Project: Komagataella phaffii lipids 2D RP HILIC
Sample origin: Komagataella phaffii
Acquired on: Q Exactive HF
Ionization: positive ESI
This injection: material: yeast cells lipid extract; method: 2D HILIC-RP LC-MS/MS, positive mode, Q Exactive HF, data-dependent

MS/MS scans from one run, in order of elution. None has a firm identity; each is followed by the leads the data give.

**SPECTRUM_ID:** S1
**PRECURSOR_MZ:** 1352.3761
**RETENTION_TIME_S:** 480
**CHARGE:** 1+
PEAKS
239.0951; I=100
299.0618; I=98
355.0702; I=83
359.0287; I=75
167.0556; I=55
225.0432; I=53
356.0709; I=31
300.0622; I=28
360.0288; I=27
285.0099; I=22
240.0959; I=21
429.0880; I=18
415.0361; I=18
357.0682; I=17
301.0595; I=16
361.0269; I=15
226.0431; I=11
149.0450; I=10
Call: Reads as siloxane background ion. (p = 0.95)

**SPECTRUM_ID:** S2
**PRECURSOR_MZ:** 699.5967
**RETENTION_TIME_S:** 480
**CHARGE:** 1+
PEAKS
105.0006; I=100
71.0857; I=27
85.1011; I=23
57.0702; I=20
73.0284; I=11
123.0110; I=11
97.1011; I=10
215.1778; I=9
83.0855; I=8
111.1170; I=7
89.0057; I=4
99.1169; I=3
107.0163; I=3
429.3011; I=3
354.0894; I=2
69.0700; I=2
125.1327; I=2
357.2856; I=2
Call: Peaks explained: 105.0006 C3H5O2S+, 85.1011 C6H13+, 71.0857 C5H11+. Tentative composition C42H83O5S+. (p = 0.89)

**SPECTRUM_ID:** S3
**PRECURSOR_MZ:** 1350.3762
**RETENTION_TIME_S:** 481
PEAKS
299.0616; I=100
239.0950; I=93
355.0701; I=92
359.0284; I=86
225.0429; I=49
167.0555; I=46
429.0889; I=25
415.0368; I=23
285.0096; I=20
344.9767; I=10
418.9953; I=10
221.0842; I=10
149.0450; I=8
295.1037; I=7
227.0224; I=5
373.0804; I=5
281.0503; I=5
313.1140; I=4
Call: Reads as siloxane background ion. (p = 0.95)

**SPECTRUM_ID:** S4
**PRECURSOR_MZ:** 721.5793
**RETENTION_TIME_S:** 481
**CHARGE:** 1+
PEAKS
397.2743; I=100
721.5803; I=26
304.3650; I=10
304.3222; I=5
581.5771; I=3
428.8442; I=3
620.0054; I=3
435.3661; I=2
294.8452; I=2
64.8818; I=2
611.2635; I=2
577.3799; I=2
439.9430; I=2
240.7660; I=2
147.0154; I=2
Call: C42H82NaO5S+; most likely C42H82O5S as [M+Na]+. No structure assigned. This ion alone may not settle the call. (p = 0.82)

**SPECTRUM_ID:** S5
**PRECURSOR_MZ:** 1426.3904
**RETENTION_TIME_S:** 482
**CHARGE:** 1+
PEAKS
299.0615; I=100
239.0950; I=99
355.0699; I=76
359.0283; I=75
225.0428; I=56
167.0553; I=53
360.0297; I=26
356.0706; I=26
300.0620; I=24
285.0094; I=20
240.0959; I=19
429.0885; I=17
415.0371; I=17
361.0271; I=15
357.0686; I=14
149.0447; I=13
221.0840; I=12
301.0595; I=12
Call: Reads as siloxane background ion. (p = 0.95)

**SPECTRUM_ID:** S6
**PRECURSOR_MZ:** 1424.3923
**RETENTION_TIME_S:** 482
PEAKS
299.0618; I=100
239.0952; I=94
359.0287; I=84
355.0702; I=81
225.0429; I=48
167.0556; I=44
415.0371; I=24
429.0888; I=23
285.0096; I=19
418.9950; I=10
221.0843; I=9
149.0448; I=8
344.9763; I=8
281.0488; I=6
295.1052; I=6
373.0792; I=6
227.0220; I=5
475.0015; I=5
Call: Reads as siloxane background ion. (p = 0.95)

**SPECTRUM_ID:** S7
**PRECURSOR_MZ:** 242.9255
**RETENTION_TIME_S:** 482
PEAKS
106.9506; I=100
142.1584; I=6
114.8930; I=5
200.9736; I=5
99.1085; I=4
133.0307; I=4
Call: Reads as inorganic or metal-containing ion. (p = 0.65)

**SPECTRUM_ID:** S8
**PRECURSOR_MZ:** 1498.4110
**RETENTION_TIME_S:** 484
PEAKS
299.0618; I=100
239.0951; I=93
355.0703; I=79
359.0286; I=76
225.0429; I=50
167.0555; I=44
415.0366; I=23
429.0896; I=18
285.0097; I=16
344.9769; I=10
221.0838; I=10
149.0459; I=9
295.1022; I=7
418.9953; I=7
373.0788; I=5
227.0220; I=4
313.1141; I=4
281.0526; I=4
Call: Reads as siloxane background ion. (p = 0.95)

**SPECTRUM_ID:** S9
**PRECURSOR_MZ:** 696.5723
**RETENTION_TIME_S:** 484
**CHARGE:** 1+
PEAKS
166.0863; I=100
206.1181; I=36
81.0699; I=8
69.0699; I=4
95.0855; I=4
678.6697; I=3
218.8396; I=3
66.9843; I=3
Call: Formula candidates: C48H74NO2+ (81% of fragment height). If right, neutral C48H70O2, [M+NH4]+. If C48H74NO2+: peaks explained: 206.1181 C12H16NO2+, 166.0863 C9H12NO2+, 81.0699 C6H9+. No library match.

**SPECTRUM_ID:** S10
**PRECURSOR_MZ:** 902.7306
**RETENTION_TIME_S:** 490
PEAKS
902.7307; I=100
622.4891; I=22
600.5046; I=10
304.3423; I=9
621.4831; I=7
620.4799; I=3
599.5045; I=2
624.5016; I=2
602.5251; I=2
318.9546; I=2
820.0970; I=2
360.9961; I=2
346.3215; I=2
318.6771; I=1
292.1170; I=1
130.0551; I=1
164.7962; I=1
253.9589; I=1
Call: Tentative composition C57H98NaO6+. The selected precursor is its M+1 isotope peak.

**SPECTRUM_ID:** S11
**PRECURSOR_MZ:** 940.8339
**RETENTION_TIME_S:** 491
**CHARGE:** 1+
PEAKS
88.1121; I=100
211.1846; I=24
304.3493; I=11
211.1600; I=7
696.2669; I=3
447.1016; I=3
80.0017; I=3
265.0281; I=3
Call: Tentative composition C60H110NO6+. (p = 0.87)

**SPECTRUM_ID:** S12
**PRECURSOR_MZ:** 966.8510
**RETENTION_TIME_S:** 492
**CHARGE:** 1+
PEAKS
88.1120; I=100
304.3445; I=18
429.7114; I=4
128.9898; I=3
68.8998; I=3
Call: Tentative composition C62H112NO6+. (p = 0.89)

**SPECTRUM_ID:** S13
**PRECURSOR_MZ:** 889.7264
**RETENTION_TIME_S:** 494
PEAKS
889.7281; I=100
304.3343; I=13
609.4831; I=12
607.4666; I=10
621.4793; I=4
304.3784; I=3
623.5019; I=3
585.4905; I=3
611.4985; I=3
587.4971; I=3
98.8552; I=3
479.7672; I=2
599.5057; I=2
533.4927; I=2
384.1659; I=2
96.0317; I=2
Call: Tentative composition C56H98NaO6+.

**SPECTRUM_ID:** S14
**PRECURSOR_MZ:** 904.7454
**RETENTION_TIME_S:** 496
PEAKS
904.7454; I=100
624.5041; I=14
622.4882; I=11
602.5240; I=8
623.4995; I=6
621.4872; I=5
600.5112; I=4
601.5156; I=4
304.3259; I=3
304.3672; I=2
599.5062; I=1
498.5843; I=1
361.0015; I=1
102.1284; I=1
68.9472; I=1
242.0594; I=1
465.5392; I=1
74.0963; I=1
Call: Composition C57H100NaO6+; not identified further. The selected precursor is its M+1 isotope peak.

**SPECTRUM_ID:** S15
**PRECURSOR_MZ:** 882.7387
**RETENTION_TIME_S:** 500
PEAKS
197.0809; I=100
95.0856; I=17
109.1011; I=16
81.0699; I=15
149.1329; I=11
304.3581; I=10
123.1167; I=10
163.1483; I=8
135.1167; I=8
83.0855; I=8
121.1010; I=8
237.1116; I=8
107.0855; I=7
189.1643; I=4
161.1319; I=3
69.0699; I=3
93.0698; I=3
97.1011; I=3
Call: Fragment formulas: 197.0809 C10H13O4+, 149.1329 C11H17+, 123.1167 C9H15+, 109.1011 C8H13+, 95.0856 C7H11+, 81.0699 C6H9+. Likely Ubiquinol, COc1c(O)c(C)c(CC=C(C)CCC=C(C)CCC=C(C)CCC=C(C)CCC=C(C)CCC=C(C)CCC=C(C)CCC=C(C)CCC=C(C)CCC=C(C)C)c(O)c1OC (C59H92O4, [M+NH4]+). (p = 0.71).
Ranked candidates for C59H92O4 [M+NH4]+: Ubiquinol, COc1c(O)c(C)c(CC=C(C)CCC=C(C)CCC=C(C)CCC=C(C)CCC=C(C)CCC=C(C)CCC=C(C)CCC=C(C)CCC=C(C)CCC=C(C)C)c(O)c1OC 0.71 | not listed 0.29

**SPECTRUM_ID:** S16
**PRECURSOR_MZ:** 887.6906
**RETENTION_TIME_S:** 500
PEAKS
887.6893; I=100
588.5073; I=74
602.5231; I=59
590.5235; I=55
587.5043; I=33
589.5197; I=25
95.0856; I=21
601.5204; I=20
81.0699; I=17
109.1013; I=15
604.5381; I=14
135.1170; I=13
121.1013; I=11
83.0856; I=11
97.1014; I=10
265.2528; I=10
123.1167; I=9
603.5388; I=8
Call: Tentatively Ubiquinol, COc1c(O)c(C)c(CC=C(C)CCC=C(C)CCC=C(C)CCC=C(C)CCC=C(C)CCC=C(C)CCC=C(C)CCC=C(C)CCC=C(C)CCC=C(C)C)c(O)c1OC (C59H92O4, [M+Na]+). This ion alone may not settle the call. (p = 0.70)

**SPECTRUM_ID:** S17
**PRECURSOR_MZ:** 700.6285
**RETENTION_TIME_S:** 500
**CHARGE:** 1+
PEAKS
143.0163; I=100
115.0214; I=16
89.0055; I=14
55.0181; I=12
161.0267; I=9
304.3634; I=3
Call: Low-mass fragments fit 55.0181 C3H3O+. Formula candidates: C42H86NO4S+ (90% of fragment height). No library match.

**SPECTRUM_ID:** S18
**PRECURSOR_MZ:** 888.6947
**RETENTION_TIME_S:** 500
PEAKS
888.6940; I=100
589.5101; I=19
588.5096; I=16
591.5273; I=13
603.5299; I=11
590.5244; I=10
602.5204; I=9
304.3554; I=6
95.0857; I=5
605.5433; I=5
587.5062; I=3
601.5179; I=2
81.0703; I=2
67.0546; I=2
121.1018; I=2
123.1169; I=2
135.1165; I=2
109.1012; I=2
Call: Low-mass fragments fit 135.1165 C10H15+, 123.1169 C9H15+, 121.1018 C9H13+, 109.1012 C8H13+, 95.0857 C7H11+, 81.0703 C6H9+, 67.0546 C5H7+. No formula scored well. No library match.

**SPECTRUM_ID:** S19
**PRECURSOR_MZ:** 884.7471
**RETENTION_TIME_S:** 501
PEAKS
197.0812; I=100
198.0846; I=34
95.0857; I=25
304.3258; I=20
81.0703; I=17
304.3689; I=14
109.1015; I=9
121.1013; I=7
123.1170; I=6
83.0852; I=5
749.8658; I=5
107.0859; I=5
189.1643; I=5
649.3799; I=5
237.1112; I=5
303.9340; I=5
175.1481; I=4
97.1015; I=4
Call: Low-mass fragments fit 123.1170 C9H15+, 121.1013 C9H13+, 109.1015 C8H13+, 107.0859 C8H11+, 95.0857 C7H11+, 83.0852 C6H11+, 81.0703 C6H9+. No formula scored well. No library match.

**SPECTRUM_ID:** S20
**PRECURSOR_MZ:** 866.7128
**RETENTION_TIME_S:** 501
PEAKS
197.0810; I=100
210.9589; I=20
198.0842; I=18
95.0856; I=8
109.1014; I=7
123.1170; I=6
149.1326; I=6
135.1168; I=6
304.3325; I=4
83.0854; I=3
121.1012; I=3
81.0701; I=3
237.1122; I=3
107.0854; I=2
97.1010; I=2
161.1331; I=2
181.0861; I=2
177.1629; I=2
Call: Low-mass fragments fit 149.1326 C11H17+, 135.1168 C10H15+, 123.1170 C9H15+, 109.1014 C8H13+, 95.0856 C7H11+. No formula scored well. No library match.

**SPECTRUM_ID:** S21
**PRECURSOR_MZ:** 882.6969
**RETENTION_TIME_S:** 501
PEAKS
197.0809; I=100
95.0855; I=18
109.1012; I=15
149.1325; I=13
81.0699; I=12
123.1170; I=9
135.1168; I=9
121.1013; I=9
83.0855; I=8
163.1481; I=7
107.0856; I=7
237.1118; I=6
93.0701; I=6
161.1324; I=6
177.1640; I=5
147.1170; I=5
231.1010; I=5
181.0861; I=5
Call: Low-mass fragments fit 149.1325 C11H17+, 135.1168 C10H15+, 123.1170 C9H15+, 121.1013 C9H13+, 109.1012 C8H13+, 95.0855 C7H11+, 83.0855 C6H11+, 81.0699 C6H9+. No formula scored well. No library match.

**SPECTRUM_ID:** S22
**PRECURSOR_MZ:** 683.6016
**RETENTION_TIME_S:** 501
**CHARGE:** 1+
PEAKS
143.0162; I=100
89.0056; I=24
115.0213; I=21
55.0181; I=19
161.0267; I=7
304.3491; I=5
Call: Low-mass fragments fit 55.0181 C3H3O+. Formula candidates: C42H83O4S+ (93% of fragment height). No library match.

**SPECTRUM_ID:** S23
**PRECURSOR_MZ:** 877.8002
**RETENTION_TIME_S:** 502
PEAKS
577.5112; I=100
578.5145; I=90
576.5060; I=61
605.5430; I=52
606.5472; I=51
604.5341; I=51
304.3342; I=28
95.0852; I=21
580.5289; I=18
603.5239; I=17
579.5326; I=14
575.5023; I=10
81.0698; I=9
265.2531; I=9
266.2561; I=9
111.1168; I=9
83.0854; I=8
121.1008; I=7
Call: Low-mass fragments fit 121.1008 C9H13+, 111.1168 C8H15+, 95.0852 C7H11+, 83.0854 C6H11+, 81.0698 C6H9+. No formula scored well. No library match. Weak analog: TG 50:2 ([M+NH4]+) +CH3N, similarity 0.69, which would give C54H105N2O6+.

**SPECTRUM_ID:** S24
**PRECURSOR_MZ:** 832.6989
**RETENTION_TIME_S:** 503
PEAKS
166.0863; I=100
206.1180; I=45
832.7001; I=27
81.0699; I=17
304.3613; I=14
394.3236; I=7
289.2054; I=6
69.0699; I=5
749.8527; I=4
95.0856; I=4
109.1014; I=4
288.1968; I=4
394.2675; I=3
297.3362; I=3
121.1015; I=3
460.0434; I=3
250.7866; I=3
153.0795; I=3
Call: Low-mass fragments fit 81.0699 C6H9+, 69.0699 C5H9+. No formula scored well. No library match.

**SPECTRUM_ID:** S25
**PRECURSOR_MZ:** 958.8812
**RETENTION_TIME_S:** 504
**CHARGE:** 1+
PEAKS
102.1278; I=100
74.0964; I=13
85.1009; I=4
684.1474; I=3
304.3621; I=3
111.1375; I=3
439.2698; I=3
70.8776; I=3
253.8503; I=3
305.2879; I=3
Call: Tentative composition C61H116NO6+. Likely class: Glycerolipids. (p = 0.88)
